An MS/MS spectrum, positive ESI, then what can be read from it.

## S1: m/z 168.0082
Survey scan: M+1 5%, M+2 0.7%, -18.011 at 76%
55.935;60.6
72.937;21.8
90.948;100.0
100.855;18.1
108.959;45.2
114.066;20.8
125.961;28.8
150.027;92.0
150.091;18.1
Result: Likely inorganic or metal-containing ion. Elutes at 258 s. Collision energy 40.

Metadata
Source: Mus musculus
Acquired on: Thermo Q Exactive HF hybrid Orbitrap
Study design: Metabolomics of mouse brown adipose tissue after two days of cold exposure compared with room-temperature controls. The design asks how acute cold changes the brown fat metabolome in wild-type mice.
Sample: method: positive mode, BEH C18; treatment: cold exposure 4 C; genotype: wild type; time: 2 days; material: brown adipose tissue
Title: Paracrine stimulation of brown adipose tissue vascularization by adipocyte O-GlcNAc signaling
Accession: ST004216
